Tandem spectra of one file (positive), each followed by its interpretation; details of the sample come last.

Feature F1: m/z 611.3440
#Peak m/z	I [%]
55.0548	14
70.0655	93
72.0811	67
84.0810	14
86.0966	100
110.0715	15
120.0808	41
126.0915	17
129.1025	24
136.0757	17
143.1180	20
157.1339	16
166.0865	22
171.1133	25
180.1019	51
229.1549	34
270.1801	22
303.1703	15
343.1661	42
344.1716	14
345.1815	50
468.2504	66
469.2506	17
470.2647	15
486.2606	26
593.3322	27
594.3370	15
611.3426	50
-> Ion C33H47N4O7+, likely [M+H]+ of C33H46N4O7; structure open. Class: Tetrapyrroles and derivatives. This scan alone may not settle the call. It comes off at 3.0 min.
Annotated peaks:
- 55.0548 C4H7+
- 70.0655 C4H8N+
- 72.0811 C4H10N+
- 84.0810 C5H10N+
- 86.0966 C5H12N+
- 110.0715 C5H8N3+
- 120.0808 C8H10N+
- 126.0915 C7H12NO+
- 129.1025 C6H13N2O+
- 136.0757 C8H10NO+
- 143.1180 C7H15N2O+
- 157.1339 C8H17N2O+
- 166.0865 C9H12NO2+
- 171.1133 C8H15N2O2+
- 180.1019 C10H14NO2+
- 229.1549 C11H21N2O3+
- 270.1801 C13H24N3O3+
- 303.1703 C17H23N2O3+
- 343.1661 C19H23N2O4+
- 345.1815 C19H25N2O4+
- 468.2504 C26H34N3O5+
- 469.2506 C30H33N2O3+
- 470.2647 C26H36N3O5+
- 486.2606 C26H36N3O6+
- 593.3322 C33H45N4O6+ (loss of H2O)
- 611.3426 C33H47N4O7+ precursor

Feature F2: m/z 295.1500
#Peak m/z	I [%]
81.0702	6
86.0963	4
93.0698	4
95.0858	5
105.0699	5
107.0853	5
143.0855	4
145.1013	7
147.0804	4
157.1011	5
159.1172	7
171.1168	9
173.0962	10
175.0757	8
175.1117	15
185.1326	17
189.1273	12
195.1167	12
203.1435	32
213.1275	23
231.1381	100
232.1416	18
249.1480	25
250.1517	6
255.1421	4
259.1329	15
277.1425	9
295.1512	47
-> Best ion formula, uncertain: C11H23N2O7+. The call may need more than this one scan. Much of the strong signal is not assigned to this ion. It comes off at 3.0 min.

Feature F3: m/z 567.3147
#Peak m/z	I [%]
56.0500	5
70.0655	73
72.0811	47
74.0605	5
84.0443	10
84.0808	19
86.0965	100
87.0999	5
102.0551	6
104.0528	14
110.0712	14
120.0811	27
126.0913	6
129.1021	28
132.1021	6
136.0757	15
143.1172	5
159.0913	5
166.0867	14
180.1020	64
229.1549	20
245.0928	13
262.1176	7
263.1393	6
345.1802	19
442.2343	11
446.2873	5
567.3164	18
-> By mass alone: 159.0913 C10H11N2+, 120.0811 C8H10N+, 110.0712 C5H8N3+, 102.0551 C4H8NO2+, 86.0965 C5H12N+, 84.0808 C5H10N+, 84.0443 C4H6NO+, 72.0811 C4H10N+, 70.0655 C4H8N+. Commonly read as 120.0811 (phenylalanine immonium), 86.0965 (leucine or isoleucine immonium), 84.0808 (lysine or pipecolate immonium), though other structures fit. It comes off at 3.0 min.

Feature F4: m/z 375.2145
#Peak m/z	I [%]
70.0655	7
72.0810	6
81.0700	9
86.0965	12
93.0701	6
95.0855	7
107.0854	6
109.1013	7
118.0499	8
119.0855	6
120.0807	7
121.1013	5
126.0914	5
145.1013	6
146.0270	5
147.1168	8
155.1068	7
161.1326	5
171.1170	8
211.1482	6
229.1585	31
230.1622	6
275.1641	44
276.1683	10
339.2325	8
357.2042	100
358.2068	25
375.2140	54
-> Mass differences fit H2O to 357.2042. By mass alone: 171.1170 C13H15+, 147.1168 C11H15+, 145.1013 C11H13+, 121.1013 C9H13+, 120.0807 C8H10N+, 119.0855 C9H11+, 118.0499 C4H8NO3+, 109.1013 C8H13+, 107.0854 C8H11+, 95.0855 C7H11+, 93.0701 C7H9+, 86.0965 C5H12N+, 81.0700 C6H9+, 72.0810 C4H10N+, 70.0655 C4H8N+. It comes off at 3.0 min.

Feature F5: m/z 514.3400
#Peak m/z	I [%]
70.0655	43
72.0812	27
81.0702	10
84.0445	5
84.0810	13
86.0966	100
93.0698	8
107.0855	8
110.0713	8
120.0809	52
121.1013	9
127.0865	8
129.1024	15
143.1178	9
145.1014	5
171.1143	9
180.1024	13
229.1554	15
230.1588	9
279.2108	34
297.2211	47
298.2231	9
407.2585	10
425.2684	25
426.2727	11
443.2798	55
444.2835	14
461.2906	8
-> Best ion formula, uncertain: C27H48NO8+. This scan alone may not settle the call. It comes off at 3.0 min.
Annotated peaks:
- 81.0702 C6H9+
- 93.0698 C7H9+
- 107.0855 C8H11+
- 121.1013 C9H13+
- 145.1014 C11H13+
- 180.1024 C10H14NO2+
- 279.2108 C21H27+
- 425.2684 C27H37O4+ (loss of H11NO4)
- 443.2798 C27H39O5+ (loss of H9NO3)
- 461.2906 C27H41O6+ (loss of 2 H2O + NH3)

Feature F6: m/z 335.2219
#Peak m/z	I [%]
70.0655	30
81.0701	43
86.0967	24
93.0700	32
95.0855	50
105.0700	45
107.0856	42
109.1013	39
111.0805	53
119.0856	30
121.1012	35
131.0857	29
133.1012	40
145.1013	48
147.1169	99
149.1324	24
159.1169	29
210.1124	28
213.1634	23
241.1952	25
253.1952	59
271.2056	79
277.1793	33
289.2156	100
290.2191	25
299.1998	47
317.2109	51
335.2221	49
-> Mass differences fit H2O to 317.2109, 2 H2O to 299.1998, CH2O2 to 289.2156, CH2O2 + H2O to 271.2056. By mass alone: 159.1169 C12H15+, 149.1324 C11H17+, 147.1169 C11H15+, 145.1013 C11H13+, 133.1012 C10H13+, 131.0857 C10H11+, 121.1012 C9H13+, 119.0856 C9H11+, 109.1013 C8H13+, 107.0856 C8H11+, 105.0700 C8H9+, 95.0855 C7H11+, 93.0700 C7H9+, 86.0967 C5H12N+, 81.0701 C6H9+, 70.0655 C4H8N+. Commonly read as 86.0967 (leucine or isoleucine immonium), 70.0655 (proline immonium), though other structures fit. It comes off at 3.0 min.

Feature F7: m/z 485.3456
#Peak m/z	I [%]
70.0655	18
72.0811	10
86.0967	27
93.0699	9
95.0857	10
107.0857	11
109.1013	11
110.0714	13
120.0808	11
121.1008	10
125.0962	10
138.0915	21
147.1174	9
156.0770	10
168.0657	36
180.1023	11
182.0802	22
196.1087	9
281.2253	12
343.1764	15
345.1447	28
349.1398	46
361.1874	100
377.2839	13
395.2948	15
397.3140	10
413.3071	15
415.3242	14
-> By mass alone: 147.1174 C11H15+, 121.1008 C9H13+, 120.0808 C8H10N+, 109.1013 C8H13+, 107.0857 C8H11+, 95.0857 C7H11+, 93.0699 C7H9+, 86.0967 C5H12N+, 72.0811 C4H10N+, 70.0655 C4H8N+. Commonly read as 86.0967 (leucine or isoleucine immonium), 70.0655 (proline immonium), though other structures fit. It comes off at 3.0 min.

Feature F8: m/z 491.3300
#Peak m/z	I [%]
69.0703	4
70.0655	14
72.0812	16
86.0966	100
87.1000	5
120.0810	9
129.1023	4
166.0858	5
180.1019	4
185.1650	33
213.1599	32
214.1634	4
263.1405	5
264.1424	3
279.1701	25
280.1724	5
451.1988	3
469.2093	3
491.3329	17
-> Tentative formulas, best first: C28H47N2O3S+ (score 0.21, explains 85%). By mass alone: 120.0810 C8H10N+, 86.0966 C5H12N+, 72.0812 C4H10N+, 70.0655 C4H8N+. Commonly read as 86.0966 (leucine or isoleucine immonium), though other structures fit. It comes off at 3.0 min.

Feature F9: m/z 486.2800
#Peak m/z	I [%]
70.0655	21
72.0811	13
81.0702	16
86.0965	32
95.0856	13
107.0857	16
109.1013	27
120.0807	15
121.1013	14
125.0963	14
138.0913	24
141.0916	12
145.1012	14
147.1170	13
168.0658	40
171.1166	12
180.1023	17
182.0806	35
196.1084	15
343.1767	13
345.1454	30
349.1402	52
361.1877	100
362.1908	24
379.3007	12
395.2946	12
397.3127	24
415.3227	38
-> By mass alone: 171.1166 C13H15+, 147.1170 C11H15+, 145.1012 C11H13+, 141.0916 C8H13O2+, 121.1013 C9H13+, 120.0807 C8H10N+, 109.1013 C8H13+, 107.0857 C8H11+, 95.0856 C7H11+, 86.0965 C5H12N+, 81.0702 C6H9+, 72.0811 C4H10N+, 70.0655 C4H8N+. Commonly read as 86.0965 (leucine or isoleucine immonium), 70.0655 (proline immonium), though other structures fit. It comes off at 3.0 min.

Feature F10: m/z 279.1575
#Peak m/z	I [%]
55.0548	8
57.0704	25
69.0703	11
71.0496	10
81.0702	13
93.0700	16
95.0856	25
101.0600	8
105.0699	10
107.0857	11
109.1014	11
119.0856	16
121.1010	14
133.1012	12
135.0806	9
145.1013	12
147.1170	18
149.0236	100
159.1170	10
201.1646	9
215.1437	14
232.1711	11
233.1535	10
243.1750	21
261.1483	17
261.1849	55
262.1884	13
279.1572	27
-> [M+H]+ of C16H22O4; a weak lead is Dibutyl phthalate, CCCCOC(=O)c1ccccc1C(=O)OCCCC or something close to it. Class: Benzene and substituted derivatives. This scan alone may not settle the call. It comes off at 3.0 min.
Annotated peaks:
- 55.0548 C4H7+
- 57.0704 C4H9+
- 69.0703 C5H9+
- 71.0496 C4H7O+
- 81.0702 C6H9+
- 93.0700 C7H9+
- 95.0856 C7H11+
- 101.0600 C5H9O2+
- 105.0699 C8H9+
- 107.0857 C8H11+
- 109.1014 C8H13+
- 119.0856 C9H11+
- 121.1010 C9H13+
- 133.1012 C10H13+
- 135.0806 C9H11O+
- 145.1013 C11H13+
- 147.1170 C11H15+
- 149.0236 C8H5O3+
- 159.1170 C12H15+
- 201.1646 C15H21+ (loss of CH2O4)
- 215.1437 C15H19O+ (loss of CH2O2 + H2O)
- 233.1535 C15H21O2+ (loss of CH2O2)
- 261.1483 C16H21O3+ (loss of H2O)
- 279.1572 C16H23O4+ precursor
Ranked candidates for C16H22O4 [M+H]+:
- 0.55 Dibutyl phthalate, CCCCOC(=O)c1ccccc1C(=O)OCCCC
- 0.05 Diisobutyl phthalate, CC(C)COC(=O)c1ccccc1C(=O)OCC(C)C
- 0.40 not listed

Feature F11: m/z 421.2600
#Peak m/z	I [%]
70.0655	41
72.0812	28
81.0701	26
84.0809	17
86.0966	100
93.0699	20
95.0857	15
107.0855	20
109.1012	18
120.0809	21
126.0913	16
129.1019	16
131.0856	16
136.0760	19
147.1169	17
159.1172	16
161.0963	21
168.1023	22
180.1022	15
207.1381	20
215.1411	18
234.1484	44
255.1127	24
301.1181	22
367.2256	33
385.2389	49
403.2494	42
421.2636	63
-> Tentative formulas, best first: C25H33N4O2+ (score 0.62, explains 96%). Top candidate: [M+H]+ of C25H32N4O2. Under C25H33N4O2+: fragments: 403.2494 C25H31N4O+, 385.2389 C25H29N4+, 255.1127 C15H15N2O2+, 234.1484 C14H20NO2+, 207.1381 C13H19O2+, 180.1022 C10H14NO2+, 168.1023 C9H14NO2+, 161.0963 C11H13O+, 159.1172 C12H15+, 147.1169 C11H15+, 136.0760 C8H10NO+, 131.0856 C10H11+, 129.1019 C6H13N2O+, 126.0913 C7H12NO+, 120.0809 C8H10N+, 109.1012 C8H13+, 107.0855 C8H11+, 95.0857 C7H11+, 93.0699 C7H9+, 86.0966 C5H12N+, 84.0809 C5H10N+, 81.0701 C6H9+, 72.0812 C4H10N+, 70.0655 C4H8N+. Mass differences fit H2O to 403.2494, 2 H2O to 385.2389. It comes off at 3.0 min.

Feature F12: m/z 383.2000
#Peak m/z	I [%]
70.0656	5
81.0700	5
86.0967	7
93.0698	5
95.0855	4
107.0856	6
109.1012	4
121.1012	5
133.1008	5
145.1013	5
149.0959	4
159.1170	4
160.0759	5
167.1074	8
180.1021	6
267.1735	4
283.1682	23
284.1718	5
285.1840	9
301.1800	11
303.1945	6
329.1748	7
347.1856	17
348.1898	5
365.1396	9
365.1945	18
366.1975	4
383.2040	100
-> By mass alone: 159.1170 C12H15+, 145.1013 C11H13+, 133.1008 C10H13+, 121.1012 C9H13+, 109.1012 C8H13+, 107.0856 C8H11+, 95.0855 C7H11+, 93.0698 C7H9+, 86.0967 C5H12N+, 81.0700 C6H9+, 70.0656 C4H8N+. Commonly read as 86.0967 (leucine or isoleucine immonium), 70.0656 (proline immonium), though other structures fit. It comes off at 3.0 min.

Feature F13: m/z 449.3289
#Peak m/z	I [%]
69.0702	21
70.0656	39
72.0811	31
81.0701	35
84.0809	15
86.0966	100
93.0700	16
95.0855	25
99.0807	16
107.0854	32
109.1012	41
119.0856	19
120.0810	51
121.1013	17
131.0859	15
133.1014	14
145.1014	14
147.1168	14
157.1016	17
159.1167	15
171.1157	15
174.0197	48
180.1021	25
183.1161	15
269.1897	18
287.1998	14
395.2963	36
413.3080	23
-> Mass differences fit 2 H2O to 413.3080, 3 H2O to 395.2963. By mass alone: 159.1167 C12H15+, 157.1016 C12H13+, 147.1168 C11H15+, 145.1014 C11H13+, 133.1014 C10H13+, 131.0859 C10H11+, 121.1013 C9H13+, 120.0810 C8H10N+, 119.0856 C9H11+, 109.1012 C8H13+, 107.0854 C8H11+, 99.0807 C6H11O+, 95.0855 C7H11+, 93.0700 C7H9+, 86.0966 C5H12N+, 84.0809 C5H10N+, 81.0701 C6H9+, 72.0811 C4H10N+, 70.0656 C4H8N+, 69.0702 C5H9+. Commonly read as 120.0810 (phenylalanine immonium), 86.0966 (leucine or isoleucine immonium), 84.0809 (lysine or pipecolate immonium), though other structures fit. It comes off at 3.0 min.

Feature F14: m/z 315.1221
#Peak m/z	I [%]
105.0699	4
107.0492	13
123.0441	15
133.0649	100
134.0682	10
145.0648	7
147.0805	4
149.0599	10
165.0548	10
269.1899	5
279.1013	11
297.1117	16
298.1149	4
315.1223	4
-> [M+H]+ of C18H18O5; a weak lead is 6-Hydroxyenterolactone, O=C1OCC(Cc2cccc(O)c2)C1Cc1cc(O)ccc1O or something close to it. Class: Furanoid lignans. It comes off at 3.0 min.
Annotated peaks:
- 105.0699 C8H9+
- 107.0492 C7H7O+
- 123.0441 C7H7O2+
- 133.0649 C9H9O+
- 145.0648 C10H9O+
- 149.0599 C9H9O2+
- 165.0548 C9H9O3+
- 279.1013 C18H15O3+ (loss of 2 H2O)
- 297.1117 C18H17O4+ (loss of H2O)
- 315.1223 C18H19O5+ precursor
Ranked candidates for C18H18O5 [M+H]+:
- 0.26 5-Hydroxyenterolactone, O=C1OCC(Cc2cccc(O)c2)C1Cc1cc(O)cc(O)c1
- 0.10 4'-Hydroxyenterolactone, O=C1OCC(Cc2ccc(O)c(O)c2)C1Cc1cccc(O)c1
- 0.08 4-Hydroxyenterolactone, O=C1OCC(Cc2cccc(O)c2)C1Cc1ccc(O)c(O)c1
- 0.04 6'-Hydroxyenterolactone, O=C1OCC(Cc2cc(O)ccc2O)C1Cc1cccc(O)c1
- 0.04 6-Hydroxyenterolactone, O=C1OCC(Cc2cccc(O)c2)C1Cc1cc(O)ccc1O
- 0.48 not listed

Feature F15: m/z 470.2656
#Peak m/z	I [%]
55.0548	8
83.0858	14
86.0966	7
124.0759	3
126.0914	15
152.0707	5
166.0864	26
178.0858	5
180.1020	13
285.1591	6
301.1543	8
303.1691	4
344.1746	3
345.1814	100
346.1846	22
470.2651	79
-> Best ion formula, uncertain: C26H36N3O5+. May be an in-source fragment. It comes off at 3.1 min.
Annotated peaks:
- 55.0548 C4H7+
- 83.0858 C6H11+
- 86.0966 C5H12N+
- 126.0914 C7H12NO+
- 152.0707 C8H10NO2+
- 166.0864 C9H12NO2+
- 178.0858 C10H12NO2+
- 180.1020 C10H14NO2+
- 285.1591 C17H21N2O2+
- 301.1543 C17H21N2O3+
- 345.1814 C19H25N2O4+
- 470.2651 C26H36N3O5+ precursor

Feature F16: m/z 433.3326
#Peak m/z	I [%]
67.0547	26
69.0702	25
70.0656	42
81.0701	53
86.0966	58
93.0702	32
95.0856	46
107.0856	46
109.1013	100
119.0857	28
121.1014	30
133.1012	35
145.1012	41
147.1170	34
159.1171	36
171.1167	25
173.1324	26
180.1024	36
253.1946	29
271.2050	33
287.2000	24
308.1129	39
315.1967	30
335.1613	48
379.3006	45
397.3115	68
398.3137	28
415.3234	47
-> Mass differences fit H2O to 415.3234, 2 H2O to 397.3115, 3 H2O to 379.3006. By mass alone: 173.1324 C13H17+, 171.1167 C13H15+, 159.1171 C12H15+, 147.1170 C11H15+, 145.1012 C11H13+, 133.1012 C10H13+, 121.1014 C9H13+, 119.0857 C9H11+, 109.1013 C8H13+, 107.0856 C8H11+, 95.0856 C7H11+, 93.0702 C7H9+, 86.0966 C5H12N+, 81.0701 C6H9+, 70.0656 C4H8N+, 69.0702 C5H9+, 67.0547 C5H7+. Commonly read as 86.0966 (leucine or isoleucine immonium), 70.0656 (proline immonium), though other structures fit. It comes off at 3.1 min.

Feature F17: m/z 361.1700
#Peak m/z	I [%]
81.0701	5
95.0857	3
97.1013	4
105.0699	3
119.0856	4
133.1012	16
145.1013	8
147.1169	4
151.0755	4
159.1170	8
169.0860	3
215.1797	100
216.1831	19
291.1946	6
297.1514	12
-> By mass alone: 159.1170 C12H15+, 145.1013 C11H13+, 133.1012 C10H13+. It comes off at 3.1 min.

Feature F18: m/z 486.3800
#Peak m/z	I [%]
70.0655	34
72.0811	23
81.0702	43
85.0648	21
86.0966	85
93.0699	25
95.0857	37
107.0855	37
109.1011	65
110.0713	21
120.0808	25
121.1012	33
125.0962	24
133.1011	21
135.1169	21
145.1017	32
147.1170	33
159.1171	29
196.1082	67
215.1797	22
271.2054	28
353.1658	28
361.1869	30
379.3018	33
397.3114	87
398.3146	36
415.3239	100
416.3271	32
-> The ion is C27H52NO6+. Class: Steroids and steroid derivatives. It comes off at 3.1 min.
Annotated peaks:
- 81.0702 C6H9+
- 85.0648 C5H9O+
- 93.0699 C7H9+
- 95.0857 C7H11+
- 107.0855 C8H11+
- 109.1011 C8H13+
- 121.1012 C9H13+
- 125.0962 C8H13O+
- 133.1011 C10H13+
- 135.1169 C10H15+
- 145.1017 C11H13+
- 147.1170 C11H15+
- 159.1171 C12H15+
- 215.1797 C16H23+
- 397.3114 C27H41O2+ (loss of H11NO4)

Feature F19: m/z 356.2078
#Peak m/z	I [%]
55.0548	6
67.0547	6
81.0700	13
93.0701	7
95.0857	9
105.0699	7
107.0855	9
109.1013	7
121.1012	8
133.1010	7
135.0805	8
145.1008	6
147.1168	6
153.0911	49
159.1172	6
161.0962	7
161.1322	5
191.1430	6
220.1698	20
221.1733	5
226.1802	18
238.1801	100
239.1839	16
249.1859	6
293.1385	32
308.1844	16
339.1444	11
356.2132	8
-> Tentative formulas, best first: C18H30NO6+ (score 0.77, explains 91%). Under C18H30NO6+: peaks explained: 308.1844 C17H26NO4+, 293.1385 C16H21O5+, 249.1859 C16H25O2+, 238.1801 C14H24NO2+, 226.1802 C13H24NO2+, 220.1698 C14H22NO+, 191.1430 C13H19O+, 161.1322 C12H17+, 161.0962 C11H13O+, 159.1172 C12H15+, 153.0911 C9H13O2+, 147.1168 C11H15+, 145.1008 C11H13+, 135.0805 C9H11O+, 133.1010 C10H13+, 121.1012 C9H13+, 109.1013 C8H13+, 107.0855 C8H11+, 105.0699 C8H9+, 95.0857 C7H11+, 93.0701 C7H9+, 81.0700 C6H9+, 67.0547 C5H7+, 55.0548 C4H7+. It comes off at 3.1 min.

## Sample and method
Organism or sample type: Rattus norvegicus
MS platform: Q Exactive
Material: feces
Data set: ONR RatStudy
